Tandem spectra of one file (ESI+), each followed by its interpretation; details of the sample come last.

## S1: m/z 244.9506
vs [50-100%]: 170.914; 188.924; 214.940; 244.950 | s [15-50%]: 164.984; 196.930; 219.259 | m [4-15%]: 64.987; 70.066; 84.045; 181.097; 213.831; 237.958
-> Likely inorganic or metal-containing ion. tR 92 s.

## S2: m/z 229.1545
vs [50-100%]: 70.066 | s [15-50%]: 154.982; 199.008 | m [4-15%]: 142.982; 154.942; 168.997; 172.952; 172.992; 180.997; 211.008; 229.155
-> Likely formula C11H20N2O3 ([M+H]+, ion C11H21N2O3+). tR 87 s.
Assigned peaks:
229.155 = C11H21N2O3+ (precursor)
70.066 = C4H8N+
Candidates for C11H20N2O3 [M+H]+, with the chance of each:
Pro-ile, CCC(C)C(NC(=O)C1CCCN1)C(=O)O 0.10
not listed 0.90

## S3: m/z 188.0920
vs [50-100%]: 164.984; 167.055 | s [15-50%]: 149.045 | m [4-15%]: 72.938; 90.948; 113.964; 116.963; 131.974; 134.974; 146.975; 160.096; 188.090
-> Likely siloxane background ion. tR 345 s.

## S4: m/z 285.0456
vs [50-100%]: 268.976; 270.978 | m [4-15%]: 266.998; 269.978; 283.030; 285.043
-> Likely inorganic or metal-containing ion. tR 169 s.

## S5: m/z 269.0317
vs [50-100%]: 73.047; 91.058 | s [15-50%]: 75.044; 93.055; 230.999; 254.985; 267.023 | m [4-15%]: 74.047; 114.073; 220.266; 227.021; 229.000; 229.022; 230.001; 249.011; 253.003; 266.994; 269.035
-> Low-mass fragments fit 93.055 C3H9O3+, 75.044 C3H7O2+. No formula scored well. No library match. tR 1074 s.

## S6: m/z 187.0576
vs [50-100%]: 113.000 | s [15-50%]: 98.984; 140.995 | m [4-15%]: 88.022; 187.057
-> Tentative formulas, best first: C6H12NaO5+ 0.13. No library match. tR 61 s.

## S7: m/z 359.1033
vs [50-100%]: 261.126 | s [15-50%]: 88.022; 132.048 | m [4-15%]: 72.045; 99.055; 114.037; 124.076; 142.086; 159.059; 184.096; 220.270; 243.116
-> [M+H]+ of C11H23N2O7PS, probably Phosphopantetheine, CC(C)(COP(=O)(O)O)C(O)C(=O)NCCC(=O)NCCS. tR 130 s.
Assigned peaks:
261.126 = C11H21N2O3S+ (loss of H3PO4)
184.096 = C9H14NO3+
159.059 = C6H11N2OS+
142.086 = C7H12NO2+
132.048 = C5H10NOS+
124.076 = C7H10NO+
114.037 = C5H8NS+
99.055 = C4H7N2O+
88.022 = C3H6NS+
72.045 = C3H6NO+
Candidates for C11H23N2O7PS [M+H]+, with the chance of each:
Phosphopantetheine, CC(C)(COP(=O)(O)O)C(O)C(=O)NCCC(=O)NCCS 0.79
not listed 0.21

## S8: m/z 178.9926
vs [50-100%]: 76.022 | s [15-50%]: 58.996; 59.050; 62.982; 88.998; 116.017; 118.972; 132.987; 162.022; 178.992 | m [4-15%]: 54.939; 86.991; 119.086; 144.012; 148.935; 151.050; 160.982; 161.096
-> Neutral losses: CH2O2 to 132.987, C2H4O2 to 118.972. No formula scored well. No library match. tR 68 s.

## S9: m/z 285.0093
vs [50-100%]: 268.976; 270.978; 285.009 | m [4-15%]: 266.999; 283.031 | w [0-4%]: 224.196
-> Likely inorganic or metal-containing ion. tR 106 s.

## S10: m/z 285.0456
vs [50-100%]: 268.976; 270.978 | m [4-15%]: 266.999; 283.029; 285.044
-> Likely inorganic or metal-containing ion. tR 196 s.

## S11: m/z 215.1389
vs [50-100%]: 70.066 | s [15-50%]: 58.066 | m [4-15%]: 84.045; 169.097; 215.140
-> [M+H]+ of C10H18N2O3; a weak lead is H-Pro-Val-OH, CC(C)C(NC(=O)C1CCCN1)C(=O)O or something close to it. tR 73 s.
Assigned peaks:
215.140 = C10H19N2O3+ (precursor)
169.097 = C8H13N2O2+ (loss of C2H6O)
84.045 = C4H6NO+
70.066 = C4H8N+
58.066 = C3H8N+
Candidates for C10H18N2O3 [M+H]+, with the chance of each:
H-Pro-Val-OH, CC(C)C(NC(=O)C1CCCN1)C(=O)O 0.58
not listed 0.42

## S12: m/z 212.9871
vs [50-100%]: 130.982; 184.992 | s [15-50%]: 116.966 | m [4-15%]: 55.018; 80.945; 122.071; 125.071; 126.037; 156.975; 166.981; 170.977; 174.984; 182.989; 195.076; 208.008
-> Neutral losses: CO to 184.992. No formula scored well. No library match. tR 77 s.

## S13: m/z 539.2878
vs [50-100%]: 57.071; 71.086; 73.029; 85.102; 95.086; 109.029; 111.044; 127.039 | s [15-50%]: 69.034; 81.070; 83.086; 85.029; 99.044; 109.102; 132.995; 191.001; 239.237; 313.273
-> Low-mass fragments fit 127.039 C6H7O3+, 111.044 C6H7O2+, 109.102 C8H13+, 109.029 C6H5O2+, 99.044 C5H7O2+, 95.086 C7H11+, 85.102 C6H13+, 85.029 C4H5O2+, 83.086 C6H11+, 81.070 C6H9+, 73.029 C3H5O2+, 71.086 C5H11+. No formula scored well. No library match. tR 717 s.

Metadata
Species: Escherichia coli
Instrument: Q Exactive HF
Preparation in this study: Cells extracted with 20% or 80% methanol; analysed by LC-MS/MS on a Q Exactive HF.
Extract: 20% methanol
Strain: BW25113
Genotype: wild type
Project: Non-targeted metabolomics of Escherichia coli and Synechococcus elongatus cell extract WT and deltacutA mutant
